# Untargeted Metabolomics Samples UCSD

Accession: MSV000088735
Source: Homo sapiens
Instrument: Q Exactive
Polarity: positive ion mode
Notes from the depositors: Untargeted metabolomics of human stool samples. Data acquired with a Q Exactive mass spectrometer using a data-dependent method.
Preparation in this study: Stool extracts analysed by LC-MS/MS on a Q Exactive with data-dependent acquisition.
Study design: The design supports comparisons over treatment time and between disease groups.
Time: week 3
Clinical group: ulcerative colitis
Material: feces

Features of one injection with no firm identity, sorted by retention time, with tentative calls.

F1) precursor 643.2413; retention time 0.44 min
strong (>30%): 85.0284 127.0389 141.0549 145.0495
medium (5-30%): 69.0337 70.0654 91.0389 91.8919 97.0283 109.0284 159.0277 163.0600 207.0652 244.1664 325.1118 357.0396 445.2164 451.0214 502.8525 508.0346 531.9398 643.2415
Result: Ion formula probably C24H44NaO18+. This ion alone may not settle the call. (p = 0.73).
Fragment ions: 643.2415 = C24H44NaO18+ (precursor) | 207.0652 = C11H11O4+ | 163.0600 = C6H11O5+ | 145.0495 = C6H9O4+ | 141.0549 = C7H9O3+ | 127.0389 = C6H7O3+ | 109.0284 = C6H5O2+ | 97.0283 = C5H5O2+ | 91.0389 = C3H7O3+ | 85.0284 = C4H5O2+ | 69.0337 = C4H5O+

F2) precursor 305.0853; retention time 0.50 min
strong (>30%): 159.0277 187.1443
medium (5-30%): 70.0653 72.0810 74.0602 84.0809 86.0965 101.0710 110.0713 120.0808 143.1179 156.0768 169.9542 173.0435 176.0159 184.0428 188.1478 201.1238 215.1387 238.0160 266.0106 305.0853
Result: C11H14N4NaO5+; most likely C11H14N4O5 as [M+Na]+. No structure assigned. This ion alone may not settle the call. (p = 0.78).
Fragment ions: 305.0853 = C11H14N4NaO5+ (precursor) | 173.0435 = C6H6N4NaO+ | 159.0277 = C5H4N4NaO+ | 156.0768 = C6H10N3O2+ | 120.0808 = C8H10N+ | 110.0713 = C5H8N3+ | 101.0710 = C4H9N2O+ | 86.0965 = C5H12N+ | 84.0809 = C5H10N+ | 74.0602 = C3H8NO+ | 72.0810 = C4H10N+ | 70.0653 = C4H8N+

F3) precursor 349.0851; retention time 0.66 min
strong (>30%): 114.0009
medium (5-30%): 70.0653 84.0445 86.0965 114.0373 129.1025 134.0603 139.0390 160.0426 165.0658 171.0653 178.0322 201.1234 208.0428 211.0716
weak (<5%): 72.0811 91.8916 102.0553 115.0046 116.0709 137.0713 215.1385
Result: C16H17N2O5S+; most likely C16H16N2O5S as [M+H]+. No structure assigned. A better scan would help confirm this. (p = 0.87).
Fragment ions: 211.0716 = C9H11N2O4+ | 208.0428 = C10H10NO2S+ | 178.0322 = C9H8NOS+ | 171.0653 = C8H11O4+ | 165.0658 = C8H9N2O2+ | 160.0426 = C6H10NO2S+ | 139.0390 = C7H7O3+ | 137.0713 = C7H9N2O+ | 134.0603 = C8H8NO+ | 116.0709 = C5H10NO2+ | 114.0373 = C5H8NS+ | 114.0009 = C4H4NOS+ | 102.0553 = C4H8NO2+ | 84.0445 = C4H6NO+ | 72.0811 = C4H10N+ | 70.0653 = C4H8N+

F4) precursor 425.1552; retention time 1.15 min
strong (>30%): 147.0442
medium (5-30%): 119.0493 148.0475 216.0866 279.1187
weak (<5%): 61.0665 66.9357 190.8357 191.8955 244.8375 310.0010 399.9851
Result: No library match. Candidate ion formulas, none certain: C19H25N2O9+ (score 0.50, explains 55%).

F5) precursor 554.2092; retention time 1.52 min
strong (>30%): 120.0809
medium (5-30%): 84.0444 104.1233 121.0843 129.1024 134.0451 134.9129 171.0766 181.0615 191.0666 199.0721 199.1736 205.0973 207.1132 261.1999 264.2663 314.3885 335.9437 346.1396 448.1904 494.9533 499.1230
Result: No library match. No confident formula. Low-mass fragments fit 171.0766 C7H11N2O3+, 129.1024 C6H13N2O+, 120.0809 C8H10N+, 84.0444 C4H6NO+.

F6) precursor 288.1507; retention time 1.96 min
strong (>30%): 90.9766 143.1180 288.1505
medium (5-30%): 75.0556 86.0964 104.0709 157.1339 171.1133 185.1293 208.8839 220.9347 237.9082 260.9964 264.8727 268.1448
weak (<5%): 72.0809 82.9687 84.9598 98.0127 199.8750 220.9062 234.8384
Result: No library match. No confident formula. Low-mass fragments fit 171.1133 C8H15N2O2+, 157.1339 C8H17N2O+, 143.1180 C7H15N2O+, 86.0964 C5H12N+, 75.0556 C2H7N2O+, 72.0809 C4H10N+.

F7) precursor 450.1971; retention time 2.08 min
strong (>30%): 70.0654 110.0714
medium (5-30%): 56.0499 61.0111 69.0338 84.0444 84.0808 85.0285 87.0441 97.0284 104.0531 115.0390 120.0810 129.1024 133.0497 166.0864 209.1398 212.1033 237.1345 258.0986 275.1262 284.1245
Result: Ion formula C19H32NO11+; adduct and structure open. Likely class: Phenols. A better scan would help confirm this. (p = 0.97).
Fragment ions: 166.0864 = C9H12NO2+ | 133.0497 = C5H9O4+ | 115.0390 = C5H7O3+ | 97.0284 = C5H5O2+ | 87.0441 = C4H7O2+ | 85.0285 = C4H5O2+ | 69.0338 = C4H5O+

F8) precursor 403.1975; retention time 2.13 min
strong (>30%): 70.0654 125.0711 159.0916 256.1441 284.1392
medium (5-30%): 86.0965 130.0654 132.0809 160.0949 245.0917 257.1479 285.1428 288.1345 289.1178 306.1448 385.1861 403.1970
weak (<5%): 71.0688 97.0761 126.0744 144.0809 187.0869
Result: [M+H]+ of C20H26N4O5; probably CC(O)C(NC(=O)C(Cc1c[nH]c2ccccc12)NC(=O)C1CCCN1)C(=O)O or a near isomer. Likely class: Carboxylic acids and derivatives. (p = 0.75).
Structure candidates for C20H26N4O5 [M+H]+, most likely first: 0.75 CC(O)C(NC(=O)C(Cc1c[nH]c2ccccc12)NC(=O)C1CCCN1)C(=O)O | 0.25 none of these
Fragment ions: 403.1970 = C20H27N4O5+ (precursor) | 306.1448 = C15H20N3O4+ (loss of C5H7NO) | 289.1178 = C15H17N2O4+ | 288.1345 = C15H18N3O3+ | 284.1392 = C16H18N3O2+ | 256.1441 = C15H18N3O+ | 245.0917 = C13H13N2O3+ | 187.0869 = C11H11N2O+ | 159.0916 = C10H11N2+ | 144.0809 = C10H10N+ | 132.0809 = C9H10N+ | 130.0654 = C9H8N+ | 125.0711 = C6H9N2O+ | 86.0965 = C5H12N+ | 70.0654 = C4H8N+

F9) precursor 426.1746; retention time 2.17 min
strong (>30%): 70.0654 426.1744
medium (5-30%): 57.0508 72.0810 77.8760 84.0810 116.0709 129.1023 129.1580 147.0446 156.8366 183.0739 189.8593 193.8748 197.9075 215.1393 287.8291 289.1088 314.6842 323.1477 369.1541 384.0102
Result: C19H25N5NaO5+; most likely C19H25N5O5 as [M+Na]+. No structure assigned. Likely class: Polypeptides. A better scan would help confirm this. (p = 0.87).
Structure candidates for C19H25N5O5 [M+Na]+, most likely first: 0.17 CC(N)C(=O)NC(C)C(=O)NC(Cc1c[nH]c2ccccc12)C(=O)NCC(=O)O (in silico) | 0.83 none of these
Fragment ions: 426.1744 = C19H25N5NaO5+ (precursor) | 369.1541 = C17H22N4NaO4+ (loss of C2H3NO) | 323.1477 = C16H20N4NaO2+ | 289.1088 = C17H13N4O+ | 215.1393 = C10H19N2O3+ | 183.0739 = C6H12N2NaO3+ | 147.0446 = C9H7O2+ | 129.1023 = C6H13N2O+ | 116.0709 = C5H10NO2+ | 84.0810 = C5H10N+ | 72.0810 = C4H10N+ | 70.0654 = C4H8N+

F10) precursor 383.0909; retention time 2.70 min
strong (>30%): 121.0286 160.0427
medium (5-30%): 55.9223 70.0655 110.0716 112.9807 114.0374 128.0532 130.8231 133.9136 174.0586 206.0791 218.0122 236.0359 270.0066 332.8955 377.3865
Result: C16H19N2O7S+; most likely C16H18N2O7S as [M+H]+. No structure assigned. Likely class: Carboxylic acids and derivatives. A better scan would help confirm this. (p = 0.90).
Structure candidates for C16H18N2O7S [M+H]+, most likely first: 0.20 CC1(C)SC(C(NC(=O)C(=O)c2ccc(O)cc2)C(=O)O)NC1C(=O)O (in silico) | 0.80 none of these
Fragment ions: 270.0066 = C10H8NO6S+ | 218.0122 = C7H8NO5S+ | 174.0586 = C7H12NO2S+ | 160.0427 = C6H10NO2S+ | 128.0532 = C6H10NS+ | 121.0286 = C7H5O2+ | 114.0374 = C5H8NS+ | 112.9807 = C3HN2OS+ | 70.0655 = C4H8N+

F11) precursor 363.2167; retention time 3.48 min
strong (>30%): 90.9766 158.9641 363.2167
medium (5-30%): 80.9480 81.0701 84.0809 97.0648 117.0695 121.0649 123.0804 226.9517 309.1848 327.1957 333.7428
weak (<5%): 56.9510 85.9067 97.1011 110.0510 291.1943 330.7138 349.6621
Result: Ion formula C21H31O5+; adduct and structure open. Much of the strong signal is not assigned to this ion.

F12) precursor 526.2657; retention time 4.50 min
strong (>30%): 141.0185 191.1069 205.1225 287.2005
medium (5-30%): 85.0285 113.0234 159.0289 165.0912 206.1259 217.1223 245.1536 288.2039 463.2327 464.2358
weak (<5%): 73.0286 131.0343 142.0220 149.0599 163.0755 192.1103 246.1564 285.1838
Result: C26H40NO10+; most likely C26H36O10 as [M+NH4]+. No structure assigned. Likely class: Prenol lipids. (p = 0.88).
Fragment ions: 463.2327 = C25H35O8+ (loss of CH5NO2) | 287.2005 = C19H27O2+ | 245.1536 = C16H21O2+ | 217.1223 = C14H17O2+ | 205.1225 = C13H17O2+ | 191.1069 = C12H15O2+ | 165.0912 = C10H13O2+ | 163.0755 = C10H11O2+ | 159.0289 = C6H7O5+ | 149.0599 = C9H9O2+ | 141.0185 = C6H5O4+ | 113.0234 = C5H5O3+ | 85.0285 = C4H5O2+

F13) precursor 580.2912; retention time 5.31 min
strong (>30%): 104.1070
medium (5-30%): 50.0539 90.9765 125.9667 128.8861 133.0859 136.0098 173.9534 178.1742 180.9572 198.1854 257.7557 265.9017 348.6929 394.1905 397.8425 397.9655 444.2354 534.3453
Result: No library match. No confident formula. Low-mass fragments fit 133.0859 C6H13O3+, 104.1070 C5H14NO+.

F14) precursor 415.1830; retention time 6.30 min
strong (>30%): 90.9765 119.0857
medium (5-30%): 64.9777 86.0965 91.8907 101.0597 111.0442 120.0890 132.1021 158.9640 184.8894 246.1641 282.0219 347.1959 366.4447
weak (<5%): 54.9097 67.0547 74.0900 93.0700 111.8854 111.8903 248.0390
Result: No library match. No confident formula. Low-mass fragments fit 132.1021 C6H14NO2+, 119.0857 C9H11+, 111.0442 C6H7O2+, 101.0597 C5H9O2+, 86.0965 C5H12N+.

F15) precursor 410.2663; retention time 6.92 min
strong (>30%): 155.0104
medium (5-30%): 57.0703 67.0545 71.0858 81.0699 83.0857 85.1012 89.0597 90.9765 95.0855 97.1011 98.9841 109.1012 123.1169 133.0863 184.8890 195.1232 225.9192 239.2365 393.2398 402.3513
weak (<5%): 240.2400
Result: Tentatively CPA(16:0/0:0), CCCCCCCCCCCCCCCC(=O)OCC1COP(=O)(O)O1 or a related isomer (C19H37O6P, [M+NH4]+). Likely class: Glycerophospholipids. (p = 0.68).
Structure candidates for C19H37O6P [M+NH4]+, most likely first: 0.68 CPA(16:0/0:0), CCCCCCCCCCCCCCCC(=O)OCC1COP(=O)(O)O1 | 0.32 none of these
Fragment ions: 393.2398 = C19H38O6P+ (loss of NH3) | 239.2365 = C16H31O+ | 155.0104 = C3H8O5P+ | 133.0863 = C6H13O3+ | 123.1169 = C9H15+ | 109.1012 = C8H13+ | 98.9841 = H4O4P+ | 97.1011 = C7H13+ | 95.0855 = C7H11+ | 89.0597 = C4H9O2+ | 85.1012 = C6H13+ | 83.0857 = C6H11+ | 81.0699 = C6H9+ | 71.0858 = C5H11+ | 67.0545 = C5H7+ | 57.0703 = C4H9+

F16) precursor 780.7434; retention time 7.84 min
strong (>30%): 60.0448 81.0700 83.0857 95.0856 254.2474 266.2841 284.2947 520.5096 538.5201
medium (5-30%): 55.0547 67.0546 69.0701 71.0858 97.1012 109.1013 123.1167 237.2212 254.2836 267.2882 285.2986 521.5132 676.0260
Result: Tentatively CCCCCCCCCCCCCCCC(O)C(CO)NC(=O)CC(CCCCCCCCCCCCC)OC(=O)CCCCCCCCCCCCCC or a related isomer (C49H97NO5, [M+H]+). Likely class: Fatty Acyls. (p = 0.52).
Structure candidates for C49H97NO5 [M+H]+, most likely first: 0.41 CCCCCCCCCCCCCCCC(O)C(CO)NC(=O)CC(CCCCCCCCCCCCC)OC(=O)CCCCCCCCCCCCCC | 0.59 none of these
Fragment ions: 538.5201 = C34H68NO3+ | 520.5096 = C34H66NO2+ | 284.2947 = C18H38NO+ | 266.2841 = C18H36N+ | 254.2836 = C17H36N+ | 254.2474 = C16H32NO+ | 237.2212 = C16H29O+ | 123.1167 = C9H15+ | 109.1013 = C8H13+ | 97.1012 = C7H13+ | 95.0856 = C7H11+ | 83.0857 = C6H11+ | 81.0700 = C6H9+ | 71.0858 = C5H11+ | 69.0701 = C5H9+ | 67.0546 = C5H7+ | 60.0448 = C2H6NO+ | 55.0547 = C4H7+
